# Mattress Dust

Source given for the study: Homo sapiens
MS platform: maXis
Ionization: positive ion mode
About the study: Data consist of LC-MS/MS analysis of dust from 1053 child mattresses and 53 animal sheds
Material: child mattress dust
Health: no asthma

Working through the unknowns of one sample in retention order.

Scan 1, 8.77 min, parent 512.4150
(113.1312, 9) C8H17+, (117.0913, 7) C6H13O2+, (127.1487, 9) C9H19+, (133.0857, 100) C6H13O3+, (134.0902, 11), (169.1952, 31) C12H25+, (177.1116, 83) C8H17O4+, (178.1140, 12), (213.2190, 14) C14H29O+, (214.2274, 10), (221.1379, 17) C10H21O5+, (239.1501, 7) C10H23O6+, (240.1502, 8), (257.2465, 26) C16H33O2+, (258.2429, 6) C15H32NO2+, (265.1583, 5), (283.1758, 14) C12H27O7+, (301.2726, 11), (327.1998, 32) C14H31O8+, (328.2053, 9), (451.3581, 6) C24H51O7+ (loss of C2H7NO), (452.3598, 5) C23H50NO7+ (loss of C3H8O), (495.3868, 36) C26H55O8+ (loss of NH3), (496.3921, 10), (497.3905, 5).
What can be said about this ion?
[M+NH4]+ of C26H54O8; a weak lead is Dodecylheptaglycol, CCCCCCCCCCCCOCCOCCOCCOCCOCCOCCOCCO or something close to it. Class: Organooxygen compounds. Estimated probability 0.64.
Candidates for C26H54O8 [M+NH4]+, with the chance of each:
  Dodecylheptaglycol, CCCCCCCCCCCCOCCOCCOCCOCCOCCOCCOCCO, p=0.64
  not listed, p=0.36

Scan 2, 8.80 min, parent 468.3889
(113.1348, 8), (127.1516, 10), (133.0852, 100), (135.0932, 9), (151.0940, 10), (166.0846, 16) C9H12NO2+, (169.1948, 39) C12H25+, (170.2017, 11), (177.1114, 80), (178.1196, 11), (194.0799, 20), (195.1219, 13) C8H19O5+, (213.2203, 19) C14H29O+, (222.1380, 12), (239.1491, 27) C10H23O6+, (240.1522, 8), (257.2466, 18) C16H33O2+, (283.1748, 58) C12H27O7+, (284.1754, 14), (294.3137, 10), (301.2723, 13), (408.3356, 8) C21H46NO6+ (loss of C3H8O), (451.3618, 29) C24H51O7+ (loss of NH3), (452.3675, 11).
Annotation?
[M+NH4]+ of C24H50O7; a weak lead is Hexaethylene glycol monododecyl ether, CCCCCCCCCCCCOCCOCCOCCOCCOCCOCCO or something close to it. Class: Organooxygen compounds. Estimated probability 0.52.
Candidates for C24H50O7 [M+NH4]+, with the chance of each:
  Hexaethylene glycol monododecyl ether, CCCCCCCCCCCCOCCOCCOCCOCCOCCOCCO, p=0.52
  not listed, p=0.48

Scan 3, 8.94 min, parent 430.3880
(311.2936, 100) C20H39O2+, (312.2967, 25), (313.3002, 3), (430.3876, 11) C25H52NO4+ precursor.
Best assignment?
[M]+ of C25H52NO4; a weak lead is bis(2-hydroxyethyl)-methyl-(2-octadecanoyloxyethyl)azanium, CCCCCCCCCCCCCCCCCC(=O)OCC[N+](C)(CCO)CCO or something close to it. Estimated probability 0.62.
Candidates, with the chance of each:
  bis(2-hydroxyethyl)-methyl-(2-octadecanoyloxyethyl)azanium, CCCCCCCCCCCCCCCCCC(=O)OCC[N+](C)(CCO)CCO as [M]+, p=0.62
  2-(2-prop-2-enoxyethoxy)ethyl octadecanoate, C=CCOCCOCCOC(=O)CCCCCCCCCCCCCCCCC as [M+NH4]+, p=0.04
  2-[2-[2-(methylamino)ethoxy]ethoxy]ethyl octadecanoate, CCCCCCCCCCCCCCCCCC(=O)OCCOCCOCCNC as [M+H]+, p=0.03
  not listed, p=0.31

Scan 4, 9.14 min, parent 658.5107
(111.1165, 8) C8H15+, (113.1314, 6) C8H17+, (117.0906, 7) C6H13O2+, (127.1468, 11) C9H19+, (131.0688, 7) C6H11O3+, (133.0862, 100) C6H13O3+, (134.0904, 5), (141.1628, 7) C10H21+, (161.1147, 8), (175.0966, 9) C8H15O4+, (177.1113, 83) C8H17O4+, (178.1163, 12), (179.1242, 7), (183.2106, 24) C13H27+, (184.2133, 7), (221.1398, 16) C10H21O5+, (223.1552, 7) C10H23O5+, (227.2393, 6) C15H31O+, (239.1464, 6) C10H23O6+, (265.1625, 10) C12H25O6+, (271.2620, 15) C17H35O2+, (315.2883, 14) C19H39O3+, (397.2458, 5), (459.2782, 16) C20H43O11+, (597.4651, 6), (641.4778, 21) C33H69O11+ (loss of NH3), (642.4884, 13), (658.5101, 14) C33H72NO11+ precursor.
Which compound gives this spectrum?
[M+NH4]+ of C33H68O11; a weak lead is C13-Alcohol-10-ethoxylate, CCCCCCCCCCCCCOCCOCCOCCOCCOCCOCCOCCOCCOCCOCCO or something close to it. Class: Organooxygen compounds. Estimated probability 0.52.
Candidates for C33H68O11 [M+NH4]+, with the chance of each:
  C13-Alcohol-10-ethoxylate, CCCCCCCCCCCCCOCCOCCOCCOCCOCCOCCOCCOCCOCCOCCO, p=0.41
  CC(C)CCCCCCCCCCOCCOCCOCCOCCOCCOCCOCCOCCOCCOCCO, p=0.04
  not listed, p=0.55

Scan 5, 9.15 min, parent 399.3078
(311.2941, 100) C20H39O2+ (loss of CH5NaO3), (312.2961, 20), (399.3070, 26) C21H44NaO5+ precursor.
Identity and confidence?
[M+Na]+ of C21H44O5; a weak lead is 2-[2-[2-(2-tridecan-7-yloxyethoxy)ethoxy]ethoxy]ethanol, CCCCCCC(CCCCCC)OCCOCCOCCOCCO or something close to it. Class: Organooxygen compounds. This ion alone may not settle the call. Estimated probability 0.52.

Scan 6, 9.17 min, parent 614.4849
(111.1159, 6) C8H15+, (117.0918, 9) C6H13O2+, (133.0863, 100) C6H13O3+, (134.0909, 7), (141.1631, 9) C10H21+, (177.1117, 60) C8H17O4+, (178.1154, 7), (183.2098, 32) C13H27+, (195.1241, 4) C8H19O5+, (221.1382, 13) C10H21O5+, (222.1400, 5), (227.2371, 13) C15H31O+, (239.1477, 5) C10H23O6+, (265.1643, 12) C12H25O6+, (266.1613, 5) C11H24NO6+, (271.2619, 18) C17H35O2+, (283.1718, 7), (309.1909, 7) C14H29O7+, (315.2894, 13) C19H39O3+, (316.3015, 5) C22H38N+, (327.1977, 9), (353.2132, 4), (371.2218, 9), (415.2544, 19) C18H39O10+, (416.2589, 6), (597.4568, 23) C31H65O10+ (loss of NH3), (598.4599, 11), (614.4838, 17) C31H68NO10+ precursor.
Which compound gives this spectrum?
[M+NH4]+ of C31H64O10; a weak lead is CCCCCCCCCCCCCOCCOCCOCCOCCOCCOCCOCCOCCOCCO or something close to it. Class: Organooxygen compounds. Estimated probability 0.50.
Candidates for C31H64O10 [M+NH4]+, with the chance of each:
  CCCCCCCCCCCCCOCCOCCOCCOCCOCCOCCOCCOCCOCCO, p=0.37
  CC(C)CCCCCCCCCCOCCOCCOCCOCCOCCOCCOCCOCCOCCO, p=0.06
  CCCCCCCCCCC(C)COCCOCCOCCOCCOCCOCCOCCOCCOCCO, p=0.04
  not listed, p=0.53

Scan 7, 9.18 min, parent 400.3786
(311.2941, 100) C20H39O2+ (loss of C4H11NO), (312.2970, 21), (313.2972, 4), (400.3785, 12) C24H50NO3+ precursor.
Annotation?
[M]+ of C24H50NO3; a weak lead is 2-hydroxyethyl-dimethyl-(2-octadecanoyloxyethyl)azanium, CCCCCCCCCCCCCCCCCC(=O)OCC[N+](C)(C)CCO or something close to it. Estimated probability 0.59.
Candidates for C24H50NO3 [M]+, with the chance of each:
  2-hydroxyethyl-dimethyl-(2-octadecanoyloxyethyl)azanium, CCCCCCCCCCCCCCCCCC(=O)OCC[N+](C)(C)CCO, p=0.59
  not listed, p=0.41

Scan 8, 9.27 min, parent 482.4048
(103.0786, 5), (113.1326, 4), (117.0938, 7), (133.0852, 100), (134.0893, 7), (151.0962, 13) C6H15O4+, (175.0968, 5) C8H15O4+, (177.1110, 45), (178.1134, 15), (183.2099, 12) C13H27+, (184.2171, 3), (195.1232, 12) C8H19O5+, (227.2358, 8) C15H31O+, (239.1499, 10) C10H23O6+, (271.2592, 7), (283.1738, 36) C12H27O7+, (284.1794, 9), (315.2912, 13), (421.3565, 4), (465.3782, 15) C25H53O7+ (loss of NH3), (466.3800, 4).
Best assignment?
C25H56NO7+; most likely C25H52O7 as [M+NH4]+. No structure assigned. Estimated probability 0.86.
Candidates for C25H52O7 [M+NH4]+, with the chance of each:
  CCCCCCCCCCCCCOCCOCCOCCOCCOCCOCCO, p=0.24
  CCCCCCCCCCCC(C)OCCOCCOCCOCCOCCOCCO (in silico), p=0.08
  not listed, p=0.68

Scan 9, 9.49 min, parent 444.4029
(311.2930, 100) C20H39O2+, (312.2968, 26), (313.2994, 8), (325.3057, 5), (444.4019, 10) C26H54NO4+ precursor.
Identity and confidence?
Tentative composition C26H54NO4+. Estimated probability 0.68.
Candidates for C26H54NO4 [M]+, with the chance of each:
  CCCCCCCCCCCCCCCCCC(=O)OCC[N+](C)(C)CCOCCO (in silico), p=0.11
  not listed, p=0.89

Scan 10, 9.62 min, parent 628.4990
(97.1040, 6), (111.1177, 6) C8H15+, (117.0908, 9) C6H13O2+, (133.0857, 100) C6H13O3+, (134.0916, 6), (141.1602, 11), (155.1803, 5) C11H23+, (175.0941, 8), (177.1112, 64) C8H17O4+, (178.1133, 10), (197.2248, 24) C14H29+, (221.1369, 15) C10H21O5+, (241.2524, 15) C16H33O+, (265.1632, 12) C12H25O6+, (283.1716, 7), (285.2758, 16) C18H37O2+, (329.2992, 10), (371.2360, 6), (415.2477, 22), (611.4706, 27) C32H67O10+ (loss of NH3), (612.4717, 13), (628.4961, 21) C32H70NO10+ precursor.
Identity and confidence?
C32H70NO10+; most likely C32H66O10 as [M+NH4]+. No structure assigned. Class: Organooxygen compounds. A better scan would help confirm this. Estimated probability 0.89.
Candidates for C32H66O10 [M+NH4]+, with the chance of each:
  CCCCCCCCCCCCCCOCCOCCOCCOCCOCCOCCOCCOCCOCCO, p=0.38
  not listed, p=0.62

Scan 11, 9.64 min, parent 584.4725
(111.1170, 6) C8H15+, (133.0857, 100) C6H13O3+, (134.0888, 18), (139.1466, 7) C10H19+, (141.1622, 8) C10H21+, (155.1794, 7) C11H23+, (175.0944, 6) C8H15O4+, (177.1125, 70) C8H17O4+, (178.1160, 7), (195.1247, 6), (197.2243, 14) C14H29+, (198.2249, 6), (221.1381, 16) C10H21O5+, (239.1447, 6) C17H19O+, (241.2489, 10), (242.2540, 5), (283.1740, 5) C12H27O7+, (285.2770, 32) C18H37O2+, (309.1911, 6) C14H29O7+, (327.1983, 10) C14H31O8+, (329.3037, 17), (371.2261, 25) C16H35O9+, (479.3927, 5) C26H55O7+, (523.4152, 4) C28H59O8+ (loss of C2H7NO), (567.4455, 26) C30H63O9+ (loss of NH3), (568.4472, 14) C29H62NO9+ (loss of CH4), (569.4567, 6), (584.4703, 10) C30H66NO9+ precursor.
Best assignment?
[M+NH4]+ of C30H62O9; a weak lead is CCCCCCCCCCCCCCOCCOCCOCCOCCOCCOCCOCCOCCO or something close to it. Class: Organooxygen compounds. Estimated probability 0.52.
Candidates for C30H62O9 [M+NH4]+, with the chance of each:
  CCCCCCCCCCCCCCOCCOCCOCCOCCOCCOCCOCCOCCO, p=0.52
  not listed, p=0.48

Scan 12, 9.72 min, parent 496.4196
(127.1470, 5) C9H19+, (133.0853, 100), (134.0881, 13), (141.1636, 8) C10H21+, (151.0979, 8) C6H15O4+, (155.1796, 14) C11H23+, (177.1116, 88), (178.1170, 6), (195.1217, 16) C8H19O5+, (197.2252, 14) C14H29+, (198.2281, 6), (221.1381, 8), (239.1480, 20) C10H23O6+, (241.2504, 12) C16H33O+, (283.1727, 30) C12H27O7+, (284.1790, 7), (285.2769, 12), (286.2823, 7), (329.3107, 7), (435.3696, 8) C24H51O6+ (loss of C2H7NO), (479.3894, 37) C26H55O7+ (loss of NH3), (480.3942, 15).
Which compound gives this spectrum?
C26H58NO7+; most likely C26H54O7 as [M+NH4]+. No structure assigned. Class: Organooxygen compounds. A better scan would help confirm this. Estimated probability 0.88.
Candidates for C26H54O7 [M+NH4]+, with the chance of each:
  3,6,9,12,15,18-Hexaoxadotriacontan-1-ol, CCCCCCCCCCCCCCOCCOCCOCCOCCOCCOCCO, p=0.35
  CCCCCCCCCCCCC(C)OCCOCCOCCOCCOCCOCCO (in silico), p=0.06
  not listed, p=0.59

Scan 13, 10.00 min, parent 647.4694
(133.0862, 5) C6H13O3+, (144.0780, 4), (177.1118, 5) C8H17O4+, (647.4673, 100) C33H68NaO10+ precursor.
Which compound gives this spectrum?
C33H68NaO10+; most likely C33H68O10 as [M+Na]+. No structure assigned. A better scan would help confirm this. Estimated probability 0.72.
Candidates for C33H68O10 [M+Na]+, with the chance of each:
  CCCCCCCCCCCCCCCOCCOCCOCCOCCOCCOCCOCCOCCOCCO, p=0.17
  CCCCCCCCCCCCOCC(C)OCC(C)OCC(C)OCCOCCOCCOCCOCCOCCO, p=0.07
  CCCCCCCCCCCCCOCCOCCOCCOCCOCCOCCOCCOCCOCCOCC, p=0.06
  not listed, p=0.70

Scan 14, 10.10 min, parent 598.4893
(113.1325, 4) C8H17+, (117.0912, 4) C6H13O2+, (131.0710, 4) C6H11O3+, (133.0860, 100), (134.0874, 15), (135.1007, 4), (139.1453, 4), (141.1599, 4), (155.1826, 4), (169.2025, 5), (175.0936, 4), (177.1105, 83), (178.1125, 8), (179.1227, 4), (211.2406, 8) C15H31+, (221.1355, 13), (255.2661, 7) C17H35O+, (265.1601, 6), (299.2936, 15) C19H39O2+, (327.2029, 9) C14H31O8+, (343.3167, 8), (344.3221, 5), (371.2293, 26) C16H35O9+, (372.2247, 7) C15H34NO9+, (493.4059, 6) C27H57O7+, (581.4601, 19) C31H65O9+ (loss of NH3), (582.4708, 12), (598.4864, 4) C31H68NO9+ precursor.
Which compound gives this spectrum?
[M+NH4]+ of C31H64O9; a weak lead is CCCCCCCCCCCCCCCOCCOCCOCCOCCOCCOCCOCCOCCO or something close to it. Class: Organooxygen compounds. Estimated probability 0.51.
Candidates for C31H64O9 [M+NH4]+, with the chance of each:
  CCCCCCCCCCCCCCCOCCOCCOCCOCCOCCOCCOCCOCCO, p=0.41
  not listed, p=0.59

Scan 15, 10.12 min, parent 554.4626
(111.1172, 7) C8H15+, (113.1325, 9) C8H17+, (117.0907, 7) C6H13O2+, (131.0714, 7) C6H11O3+, (133.0860, 100), (134.0896, 13), (141.1625, 5) C10H21+, (151.0918, 5), (155.1784, 12) C11H23+, (169.1955, 7) C12H25+, (177.1117, 73), (178.1124, 9), (195.1241, 7) C8H19O5+, (211.2406, 22) C15H31+, (221.1379, 15), (239.1494, 12) C10H23O6+, (265.1666, 5), (283.1736, 12) C12H27O7+, (299.2917, 15) C19H39O2+, (309.1960, 5), (311.2963, 5), (327.2010, 32) C14H31O8+, (328.2055, 14), (343.3176, 12), (493.3964, 6), (537.4330, 36) C29H61O8+ (loss of NH3), (538.4376, 10), (554.4692, 8).
Which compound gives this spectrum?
[M+NH4]+ of C29H60O8; a weak lead is CCCCCCCCCCCCCCCOCCOCCOCCOCCOCCOCCOCCO or something close to it. Class: Organooxygen compounds. Estimated probability 0.54.
Candidates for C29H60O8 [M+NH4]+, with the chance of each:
  CCCCCCCCCCCCCCCOCCOCCOCCOCCOCCOCCOCCO, p=0.54
  not listed, p=0.46

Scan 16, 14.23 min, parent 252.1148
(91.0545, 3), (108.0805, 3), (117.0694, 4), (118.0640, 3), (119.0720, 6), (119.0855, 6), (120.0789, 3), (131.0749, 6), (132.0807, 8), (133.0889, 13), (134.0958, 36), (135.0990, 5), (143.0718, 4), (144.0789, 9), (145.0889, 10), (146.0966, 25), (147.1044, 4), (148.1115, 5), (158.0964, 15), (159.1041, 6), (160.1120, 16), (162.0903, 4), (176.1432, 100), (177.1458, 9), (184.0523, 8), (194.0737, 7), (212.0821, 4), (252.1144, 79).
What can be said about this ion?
Candidate ion formulas, none certain: C14H19ClNO+ (89% of fragment height).

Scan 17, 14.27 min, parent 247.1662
(107.0608, 9) C6H7N2+, (124.0873, 100) C6H10N3+, (125.0903, 6), (148.0870, 29) C8H10N3+ (loss of C4H9N3), (149.0875, 3), (165.1134, 13) C8H13N4+ (loss of C4H6N2), (166.1181, 3), (189.1129, 5) C10H13N4+ (loss of C2H6N2).
Identity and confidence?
Tentative composition C12H19N6+. Estimated probability 0.74.
